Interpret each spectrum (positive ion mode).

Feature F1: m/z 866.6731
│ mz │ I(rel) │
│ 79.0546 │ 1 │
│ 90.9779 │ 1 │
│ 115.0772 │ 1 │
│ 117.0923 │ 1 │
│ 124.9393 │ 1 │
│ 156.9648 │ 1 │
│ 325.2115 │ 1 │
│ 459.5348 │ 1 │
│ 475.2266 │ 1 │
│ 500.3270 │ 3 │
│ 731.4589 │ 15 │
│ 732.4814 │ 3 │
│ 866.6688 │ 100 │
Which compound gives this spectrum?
Ion formula probably C48H93NNaO10+. A better scan would help confirm this. RT 7.3 min.

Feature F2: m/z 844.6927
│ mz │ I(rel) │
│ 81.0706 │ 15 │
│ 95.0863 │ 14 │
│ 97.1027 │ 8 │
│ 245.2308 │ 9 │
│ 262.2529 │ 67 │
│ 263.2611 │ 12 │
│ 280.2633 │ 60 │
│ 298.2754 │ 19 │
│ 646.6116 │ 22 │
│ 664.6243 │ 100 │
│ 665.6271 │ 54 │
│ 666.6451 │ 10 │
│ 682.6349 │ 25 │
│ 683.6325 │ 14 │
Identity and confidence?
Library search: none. No confident formula. By mass alone: 95.0863 C7H11+, 81.0706 C6H9+. RT 7.3 min.

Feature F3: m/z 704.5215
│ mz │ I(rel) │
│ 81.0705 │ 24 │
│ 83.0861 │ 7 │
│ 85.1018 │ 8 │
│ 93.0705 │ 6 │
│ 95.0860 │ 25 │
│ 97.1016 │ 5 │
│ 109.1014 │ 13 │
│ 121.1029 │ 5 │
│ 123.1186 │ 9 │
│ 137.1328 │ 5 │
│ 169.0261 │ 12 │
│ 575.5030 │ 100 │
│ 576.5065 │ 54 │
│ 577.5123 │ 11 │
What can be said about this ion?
Assigned ions: 575.5030 C37H67O4+, 95.0860 C7H11+. Ion C38H75NO8P+, likely [M+NH4]+ of C38H71O8P; structure open. Class: Glycerophospholipids. RT 7.3 min.
Possible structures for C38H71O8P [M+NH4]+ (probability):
CCCCCC=CCC=CCCCCCCCC(=O)OC(COC(=O)CCCCCCCCCCCCCCC)COP(=O)(O)OC 0.30
CCCCCC=CCC=CCCCCCCCC(=O)OCC(COP(=O)(O)OC)OC(=O)CCCCCCCCCCCCCCC (in silico) 0.04
not listed 0.66

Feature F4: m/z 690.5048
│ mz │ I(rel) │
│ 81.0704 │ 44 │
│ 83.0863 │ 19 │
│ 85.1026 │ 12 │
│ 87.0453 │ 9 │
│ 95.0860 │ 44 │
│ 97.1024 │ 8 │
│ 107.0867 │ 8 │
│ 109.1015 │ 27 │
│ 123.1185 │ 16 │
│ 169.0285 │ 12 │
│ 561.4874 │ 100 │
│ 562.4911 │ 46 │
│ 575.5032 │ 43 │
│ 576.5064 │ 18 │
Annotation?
Ion C37H73NO8P+, likely [M+NH4]+ of C37H69O8P; structure open. Class: Glycerophospholipids. RT 7.3 min.
Possible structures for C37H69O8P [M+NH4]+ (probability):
CCCCCC=CCC=CCCCCCCCC(=O)OC(COC(=O)CCCCCCCCCCCCCC)COP(=O)(O)OC 0.26
CCCCCCC=CCCCCCCCC(=O)OCC(COP(=O)(O)OC)OC(=O)CCCCCCCC=CCCCCCCC 0.05
not listed 0.69

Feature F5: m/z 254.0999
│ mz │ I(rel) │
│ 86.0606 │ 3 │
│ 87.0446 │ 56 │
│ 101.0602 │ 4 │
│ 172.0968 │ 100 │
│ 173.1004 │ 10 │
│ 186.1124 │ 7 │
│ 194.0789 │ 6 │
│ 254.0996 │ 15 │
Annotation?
Fragment formulas: 172.0968 C8H14NO3+, 87.0446 C4H7O2+. Tentatively 2-[acetyl(2-acetyloxyethyl)amino]ethyl acetate, CC(=O)OCCN(CCOC(C)=O)C(C)=O (C10H17NO5, [M+Na]+). Class: Carboxylic acids and derivatives. RT 7.4 min.
Possible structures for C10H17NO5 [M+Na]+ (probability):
2-[acetyl(2-acetyloxyethyl)amino]ethyl acetate, CC(=O)OCCN(CCOC(C)=O)C(C)=O 0.65
not listed 0.35

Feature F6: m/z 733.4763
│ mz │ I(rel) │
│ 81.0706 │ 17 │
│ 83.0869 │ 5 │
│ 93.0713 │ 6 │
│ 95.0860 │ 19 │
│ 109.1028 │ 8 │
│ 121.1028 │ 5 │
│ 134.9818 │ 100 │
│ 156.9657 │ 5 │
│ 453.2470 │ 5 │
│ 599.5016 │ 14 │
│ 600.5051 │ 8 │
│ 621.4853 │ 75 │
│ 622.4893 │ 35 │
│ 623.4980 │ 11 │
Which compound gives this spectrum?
[M+Na]+ of C40H71O8P; a weak lead is CCCCCC=CCC=CCCCCCCCC(=O)OCC(COP(=O)(O)OC)OC(=O)CCCCCCCC=CCC=CCCCCC or something close to it. A better scan would help confirm this. RT 7.4 min.
Possible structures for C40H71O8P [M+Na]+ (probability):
CCCCCC=CCC=CCCCCCCCC(=O)OCC(COP(=O)(O)OC)OC(=O)CCCCCCCC=CCC=CCCCCC 0.58
CCC=CCC=CCC=CCCCCCCCCCC(=O)OC(COC(=O)CCCCCCCC=CCCCCCC)COP(=O)(O)OC 0.03
not listed 0.39

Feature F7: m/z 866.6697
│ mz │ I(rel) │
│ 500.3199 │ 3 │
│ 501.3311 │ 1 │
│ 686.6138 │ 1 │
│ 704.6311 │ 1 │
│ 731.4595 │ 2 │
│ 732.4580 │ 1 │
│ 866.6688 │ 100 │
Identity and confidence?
Ion formula probably C48H93NNaO10+. A better scan would help confirm this. RT 7.4 min.

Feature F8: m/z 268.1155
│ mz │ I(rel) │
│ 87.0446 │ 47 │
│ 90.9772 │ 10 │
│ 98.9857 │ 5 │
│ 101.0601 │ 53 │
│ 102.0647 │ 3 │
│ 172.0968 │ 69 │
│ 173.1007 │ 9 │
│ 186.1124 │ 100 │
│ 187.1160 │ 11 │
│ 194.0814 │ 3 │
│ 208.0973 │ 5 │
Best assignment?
Ion C11H19NNaO5+, likely [M+Na]+ of C11H19NO5; structure open. Class: Carboxylic acids and derivatives. Another ion of the same compound would help confirm this. RT 7.4 min.

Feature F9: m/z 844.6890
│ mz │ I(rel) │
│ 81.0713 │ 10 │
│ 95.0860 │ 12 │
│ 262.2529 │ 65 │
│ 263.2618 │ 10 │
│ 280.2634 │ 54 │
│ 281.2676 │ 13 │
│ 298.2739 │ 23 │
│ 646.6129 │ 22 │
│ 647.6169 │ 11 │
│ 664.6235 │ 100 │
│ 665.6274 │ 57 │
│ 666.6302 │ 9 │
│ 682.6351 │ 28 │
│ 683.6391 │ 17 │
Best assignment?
Main product ions: 665.6274 C46H81O2+, 664.6235 C42H82NO4+, 262.2529 C18H32N+. A weak lead: HexCer 42:1;O4, C48H93NO10, [M+H]+. RT 7.4 min.

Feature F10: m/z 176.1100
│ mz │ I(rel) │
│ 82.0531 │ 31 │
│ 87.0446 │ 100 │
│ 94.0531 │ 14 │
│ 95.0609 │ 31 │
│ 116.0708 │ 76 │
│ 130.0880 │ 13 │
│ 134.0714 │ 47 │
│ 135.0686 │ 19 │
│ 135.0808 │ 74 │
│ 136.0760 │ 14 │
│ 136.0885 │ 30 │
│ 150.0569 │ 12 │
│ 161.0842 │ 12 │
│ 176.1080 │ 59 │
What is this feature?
Ion formula probably C11H14NO+. RT 7.4 min.

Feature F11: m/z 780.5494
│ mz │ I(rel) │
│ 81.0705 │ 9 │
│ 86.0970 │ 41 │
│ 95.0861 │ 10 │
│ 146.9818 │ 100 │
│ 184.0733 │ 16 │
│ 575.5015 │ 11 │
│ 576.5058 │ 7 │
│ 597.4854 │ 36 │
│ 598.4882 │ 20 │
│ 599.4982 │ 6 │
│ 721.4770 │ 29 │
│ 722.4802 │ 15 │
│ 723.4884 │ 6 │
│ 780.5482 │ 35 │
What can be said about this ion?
Ion C42H80NNaO8P+, likely [M+Na]+ of C42H80NO8P; structure open. Class: Glycerophospholipids. RT 7.4 min.

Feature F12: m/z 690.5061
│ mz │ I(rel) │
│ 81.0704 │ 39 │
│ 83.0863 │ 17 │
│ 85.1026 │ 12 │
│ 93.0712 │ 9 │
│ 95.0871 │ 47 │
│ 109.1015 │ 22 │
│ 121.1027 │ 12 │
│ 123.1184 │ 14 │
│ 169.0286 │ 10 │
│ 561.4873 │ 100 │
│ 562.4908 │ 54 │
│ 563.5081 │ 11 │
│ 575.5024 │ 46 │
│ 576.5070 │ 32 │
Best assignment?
Main product ions: 109.1015 C8H13+, 83.0863 C6H11+, 81.0704 C6H9+. Ion formula probably C37H73NO8P+. RT 7.4 min.

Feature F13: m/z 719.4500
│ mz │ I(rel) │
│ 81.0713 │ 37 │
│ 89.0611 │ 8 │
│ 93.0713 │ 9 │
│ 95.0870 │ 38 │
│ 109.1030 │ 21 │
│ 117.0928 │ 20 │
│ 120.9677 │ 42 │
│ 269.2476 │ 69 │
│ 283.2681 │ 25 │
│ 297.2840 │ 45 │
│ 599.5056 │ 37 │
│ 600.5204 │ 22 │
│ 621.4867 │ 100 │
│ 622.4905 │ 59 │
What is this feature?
Ion formula probably C42H64NaO8+. Much of the strong signal is not assigned to this ion. RT 7.5 min.

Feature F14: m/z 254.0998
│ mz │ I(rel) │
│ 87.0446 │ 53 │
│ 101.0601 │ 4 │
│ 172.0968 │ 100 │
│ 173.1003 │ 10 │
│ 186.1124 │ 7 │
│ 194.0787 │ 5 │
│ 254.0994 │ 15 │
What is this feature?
Fragment formulas: 186.1124 C9H16NO3+, 172.0968 C8H14NO3+, 87.0446 C4H7O2+. Tentatively 2-[acetyl(2-acetyloxyethyl)amino]ethyl acetate, CC(=O)OCCN(CCOC(C)=O)C(C)=O (C10H17NO5, [M+Na]+). Class: Carboxylic acids and derivatives. RT 7.5 min.
Possible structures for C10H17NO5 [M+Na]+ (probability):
2-[acetyl(2-acetyloxyethyl)amino]ethyl acetate, CC(=O)OCCN(CCOC(C)=O)C(C)=O 0.65
not listed 0.35

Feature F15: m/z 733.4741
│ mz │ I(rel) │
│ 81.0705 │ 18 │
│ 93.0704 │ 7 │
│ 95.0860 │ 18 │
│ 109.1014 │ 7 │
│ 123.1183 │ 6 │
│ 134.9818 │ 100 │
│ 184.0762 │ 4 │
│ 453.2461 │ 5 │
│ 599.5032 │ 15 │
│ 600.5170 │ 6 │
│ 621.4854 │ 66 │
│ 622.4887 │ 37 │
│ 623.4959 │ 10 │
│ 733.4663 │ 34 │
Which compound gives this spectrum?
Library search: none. No confident formula. By mass alone: 109.1014 C8H13+, 95.0860 C7H11+, 93.0704 C7H9+, 81.0705 C6H9+. RT 7.5 min.

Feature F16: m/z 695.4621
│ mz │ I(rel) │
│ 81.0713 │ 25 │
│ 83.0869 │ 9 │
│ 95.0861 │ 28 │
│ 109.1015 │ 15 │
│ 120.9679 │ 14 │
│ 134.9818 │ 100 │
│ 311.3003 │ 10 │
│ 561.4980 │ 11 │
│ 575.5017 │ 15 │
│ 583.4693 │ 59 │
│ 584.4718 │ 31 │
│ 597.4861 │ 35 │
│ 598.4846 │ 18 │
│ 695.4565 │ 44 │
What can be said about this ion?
Fragments: 597.4861 C37H66NaO4+, 134.9818 CH5NaO4P+, 109.1015 C8H13+, 95.0861 C7H11+. [M+Na]+ of C37H69O8P; a weak lead is CCCCC=CCCCCCCCC(=O)OCC(COP(=O)(O)OC)OC(=O)CCCCCCCC=CCCCCCCCCC or something close to it. Class: Glycerophospholipids. RT 7.5 min.
Possible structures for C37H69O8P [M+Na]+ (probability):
CCCCCC=CCC=CCCCCCCCC(=O)OC(COC(=O)CCCCCCCCCCCCCC)COP(=O)(O)OC 0.07
CCCCCC=CCC=CCCCCCCCCCC(=O)OC(COC(=O)CCCCCCCCCCCC)COP(=O)(O)OC 0.06
CCCCC=CCC=CCCCCCCCC(=O)OC(COC(=O)CCCCCCCCCCCCCCC)COP(=O)(O)OC 0.05
CCCCC=CCCCCCCCC(=O)OCC(COP(=O)(O)OC)OC(=O)CCCCCCCC=CCCCCCCCCC 0.03
not listed 0.79

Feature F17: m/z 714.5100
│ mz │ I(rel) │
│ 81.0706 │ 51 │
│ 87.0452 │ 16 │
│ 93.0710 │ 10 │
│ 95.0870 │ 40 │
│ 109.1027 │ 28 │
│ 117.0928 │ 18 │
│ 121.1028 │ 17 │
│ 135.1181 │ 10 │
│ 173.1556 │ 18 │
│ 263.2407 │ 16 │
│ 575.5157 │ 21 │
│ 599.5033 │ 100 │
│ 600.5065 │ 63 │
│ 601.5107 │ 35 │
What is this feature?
Ion formula C39H73NO8P+; adduct and structure open. A better scan would help confirm this. RT 7.5 min.

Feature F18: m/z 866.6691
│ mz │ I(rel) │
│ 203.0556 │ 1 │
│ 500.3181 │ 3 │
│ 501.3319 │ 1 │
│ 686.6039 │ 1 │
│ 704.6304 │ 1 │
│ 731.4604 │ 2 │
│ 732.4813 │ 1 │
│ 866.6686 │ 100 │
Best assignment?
Ion formula probably C48H93NNaO10+. A better scan would help confirm this. RT 7.5 min.

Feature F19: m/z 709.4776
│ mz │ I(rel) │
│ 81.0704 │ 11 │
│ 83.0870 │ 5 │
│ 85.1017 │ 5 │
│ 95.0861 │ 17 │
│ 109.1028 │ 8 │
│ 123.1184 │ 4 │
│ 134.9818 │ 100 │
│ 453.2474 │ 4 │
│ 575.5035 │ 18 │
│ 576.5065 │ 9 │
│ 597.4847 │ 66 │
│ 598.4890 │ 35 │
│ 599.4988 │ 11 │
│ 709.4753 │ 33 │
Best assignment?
Main product ions: 134.9818 CH5NaO4P+, 95.0861 C7H11+, 85.1017 C6H13+, 81.0704 C6H9+. [M+Na]+ of C38H71O8P; a weak lead is CCCCCC=CCC=CCCCCCCCCCC(=O)OC(COC(=O)CCCCCCCCCCCCC)COP(=O)(O)OC or something close to it. Class: Glycerophospholipids. RT 7.5 min.
Possible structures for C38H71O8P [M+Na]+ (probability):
CCCCCC=CCC=CCCCCCCCC(=O)OC(COC(=O)CCCCCCCCCCCCCCC)COP(=O)(O)OC 0.21
CCCC=CCC=CCCCCCCCC(=O)OC(COC(=O)CCCCCCCCCCCCCCCCC)COP(=O)(O)OC 0.04
CCCCCC=CCC=CCCCCCCCCCC(=O)OC(COC(=O)CCCCCCCCCCCCC)COP(=O)(O)OC 0.03
CCCCCCC=CCC=CCCCCCCCC(=O)OC(COC(=O)CCCCCCCCCCCCCC)COP(=O)(O)OC 0.03
not listed 0.69

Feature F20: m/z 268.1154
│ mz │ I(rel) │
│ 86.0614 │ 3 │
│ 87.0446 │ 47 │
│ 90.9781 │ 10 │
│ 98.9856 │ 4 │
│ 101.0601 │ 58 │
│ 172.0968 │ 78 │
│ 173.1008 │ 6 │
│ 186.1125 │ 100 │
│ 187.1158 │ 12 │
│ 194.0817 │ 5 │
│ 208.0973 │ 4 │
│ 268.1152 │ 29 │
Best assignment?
Ion C11H19NNaO5+, likely [M+Na]+ of C11H19NO5; structure open. Class: Carboxylic acids and derivatives. Another ion of the same compound would help confirm this. RT 7.5 min.

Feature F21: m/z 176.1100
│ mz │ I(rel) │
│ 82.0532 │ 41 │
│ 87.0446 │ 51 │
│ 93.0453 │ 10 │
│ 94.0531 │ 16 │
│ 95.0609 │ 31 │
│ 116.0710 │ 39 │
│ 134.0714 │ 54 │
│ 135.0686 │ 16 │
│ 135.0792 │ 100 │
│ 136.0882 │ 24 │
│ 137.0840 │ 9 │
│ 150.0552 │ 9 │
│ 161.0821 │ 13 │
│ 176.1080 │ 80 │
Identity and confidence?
Ion C11H14NO+, likely [M+H]+ of C11H13NO; structure open. RT 7.5 min.

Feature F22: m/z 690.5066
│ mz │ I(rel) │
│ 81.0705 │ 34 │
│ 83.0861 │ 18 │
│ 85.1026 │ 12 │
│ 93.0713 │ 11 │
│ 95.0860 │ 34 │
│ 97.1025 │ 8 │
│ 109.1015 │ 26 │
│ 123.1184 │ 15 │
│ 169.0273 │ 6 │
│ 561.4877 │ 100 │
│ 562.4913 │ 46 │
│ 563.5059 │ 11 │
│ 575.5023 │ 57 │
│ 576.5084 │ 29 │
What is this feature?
Fragment formulas: 563.5059 C36H67O4+, 561.4877 C36H65O4+, 109.1015 C8H13+, 95.0860 C7H11+, 83.0861 C6H11+, 81.0705 C6H9+. Ion C37H73NO8P+, likely [M+NH4]+ of C37H69O8P; structure open. Class: Glycerophospholipids. RT 7.5 min.
Possible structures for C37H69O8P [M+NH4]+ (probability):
CCCCCC=CCC=CCCCCCCCC(=O)OC(COC(=O)CCCCCCCCCCCCCC)COP(=O)(O)OC 0.26
CCCCCCC=CCCCCCCCC(=O)OCC(COP(=O)(O)OC)OC(=O)CCCCCCCC=CCCCCCCC 0.05
not listed 0.69

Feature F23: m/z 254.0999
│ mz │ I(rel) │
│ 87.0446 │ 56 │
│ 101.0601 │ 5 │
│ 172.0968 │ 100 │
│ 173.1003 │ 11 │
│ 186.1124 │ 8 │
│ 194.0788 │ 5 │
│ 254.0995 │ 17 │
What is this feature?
Fragments: 194.0788 C8H13NNaO3+, 186.1124 C9H16NO3+, 172.0968 C8H14NO3+, 101.0601 C5H9O2+, 87.0446 C4H7O2+. Tentatively 2-[acetyl(2-acetyloxyethyl)amino]ethyl acetate, CC(=O)OCCN(CCOC(C)=O)C(C)=O (C10H17NO5, [M+Na]+). Class: Carboxylic acids and derivatives. RT 7.6 min.
Possible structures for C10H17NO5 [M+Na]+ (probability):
2-[acetyl(2-acetyloxyethyl)amino]ethyl acetate, CC(=O)OCCN(CCOC(C)=O)C(C)=O 0.65
not listed 0.35

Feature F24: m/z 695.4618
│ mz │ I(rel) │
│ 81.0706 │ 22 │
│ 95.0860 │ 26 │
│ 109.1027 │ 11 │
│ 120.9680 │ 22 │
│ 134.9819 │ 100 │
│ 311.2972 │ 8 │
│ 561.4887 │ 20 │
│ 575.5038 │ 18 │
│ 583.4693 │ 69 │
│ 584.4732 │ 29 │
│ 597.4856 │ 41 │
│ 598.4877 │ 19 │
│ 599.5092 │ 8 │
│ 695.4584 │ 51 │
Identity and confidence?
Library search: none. No confident formula. Neutral losses: H3PO4 to 597.4856. By mass alone: 95.0860 C7H11+, 81.0706 C6H9+. RT 7.6 min.

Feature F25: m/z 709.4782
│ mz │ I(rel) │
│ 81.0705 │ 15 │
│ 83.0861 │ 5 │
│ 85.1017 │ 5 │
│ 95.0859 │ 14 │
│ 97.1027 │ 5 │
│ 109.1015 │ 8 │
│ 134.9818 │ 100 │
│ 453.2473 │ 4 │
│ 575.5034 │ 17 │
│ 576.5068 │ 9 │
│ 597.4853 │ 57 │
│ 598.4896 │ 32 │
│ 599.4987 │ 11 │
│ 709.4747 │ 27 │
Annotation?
Peaks explained: 134.9818 CH5NaO4P+, 81.0705 C6H9+. [M+Na]+ of C38H71O8P; a weak lead is CCCCCC=CCC=CCCCCCCCCCC(=O)OC(COC(=O)CCCCCCCCCCCCC)COP(=O)(O)OC or something close to it. Class: Glycerophospholipids. RT 7.6 min.
Possible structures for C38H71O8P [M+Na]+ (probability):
CCCCCC=CCC=CCCCCCCCC(=O)OC(COC(=O)CCCCCCCCCCCCCCC)COP(=O)(O)OC 0.21
CCCC=CCC=CCCCCCCCC(=O)OC(COC(=O)CCCCCCCCCCCCCCCCC)COP(=O)(O)OC 0.04
CCCCCC=CCC=CCCCCCCCCCC(=O)OC(COC(=O)CCCCCCCCCCCCC)COP(=O)(O)OC 0.03
CCCCCCC=CCC=CCCCCCCCC(=O)OC(COC(=O)CCCCCCCCCCCCCC)COP(=O)(O)OC 0.03
not listed 0.69

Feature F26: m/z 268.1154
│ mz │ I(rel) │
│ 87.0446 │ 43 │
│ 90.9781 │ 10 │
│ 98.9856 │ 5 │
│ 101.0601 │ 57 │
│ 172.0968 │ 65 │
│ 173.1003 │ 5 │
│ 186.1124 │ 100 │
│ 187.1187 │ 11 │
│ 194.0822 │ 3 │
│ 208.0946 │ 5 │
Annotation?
Ion C11H19NNaO5+, likely [M+Na]+ of C11H19NO5; structure open. Class: Carboxylic acids and derivatives. Another ion of the same compound would help confirm this. RT 7.6 min.

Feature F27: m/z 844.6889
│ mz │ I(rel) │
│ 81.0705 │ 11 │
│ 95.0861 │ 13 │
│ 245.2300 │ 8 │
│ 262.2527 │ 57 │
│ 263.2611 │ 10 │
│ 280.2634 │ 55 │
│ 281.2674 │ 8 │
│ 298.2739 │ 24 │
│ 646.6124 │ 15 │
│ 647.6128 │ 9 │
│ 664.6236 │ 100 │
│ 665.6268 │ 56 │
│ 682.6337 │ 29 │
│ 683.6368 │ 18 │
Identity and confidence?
Assigned ions: 664.6236 C42H82NO4+, 262.2527 C18H32N+. A weak lead: HexCer 42:1;O4, C48H93NO10, [M+H]+. RT 7.6 min.

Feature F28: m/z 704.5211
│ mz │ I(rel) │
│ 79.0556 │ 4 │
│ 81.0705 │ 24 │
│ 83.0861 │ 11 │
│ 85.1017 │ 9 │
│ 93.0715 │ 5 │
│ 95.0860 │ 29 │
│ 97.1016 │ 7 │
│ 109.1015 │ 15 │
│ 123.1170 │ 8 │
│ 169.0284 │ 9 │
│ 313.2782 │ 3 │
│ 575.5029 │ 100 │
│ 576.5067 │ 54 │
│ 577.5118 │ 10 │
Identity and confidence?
Assigned ions: 109.1015 C8H13+, 95.0860 C7H11+, 83.0861 C6H11+, 81.0705 C6H9+. Ion formula C38H75NO8P+; adduct and structure open. Class: Glycerophospholipids. RT 7.6 min.

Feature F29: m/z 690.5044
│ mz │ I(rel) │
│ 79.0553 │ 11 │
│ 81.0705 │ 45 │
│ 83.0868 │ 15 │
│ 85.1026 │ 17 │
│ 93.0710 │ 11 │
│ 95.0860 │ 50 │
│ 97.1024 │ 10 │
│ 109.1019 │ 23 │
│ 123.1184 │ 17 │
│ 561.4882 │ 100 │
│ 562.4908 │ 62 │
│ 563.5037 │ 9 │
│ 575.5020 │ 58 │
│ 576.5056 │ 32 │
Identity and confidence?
Fragments: 561.4882 C36H65O4+, 95.0860 C7H11+, 81.0705 C6H9+. Ion C37H73NO8P+, likely [M+NH4]+ of C37H69O8P; structure open. Class: Glycerophospholipids. RT 7.6 min.
Possible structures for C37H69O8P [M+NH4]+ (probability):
CCCCCC=CCC=CCCCCCCCC(=O)OC(COC(=O)CCCCCCCCCCCCCC)COP(=O)(O)OC 0.26
CCCCCCC=CCCCCCCCC(=O)OCC(COP(=O)(O)OC)OC(=O)CCCCCCCC=CCCCCCCC 0.05
not listed 0.69

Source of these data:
Instrument: Q-Exactive
This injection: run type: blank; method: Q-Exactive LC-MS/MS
Dataset: 3D-Maize I
Accession: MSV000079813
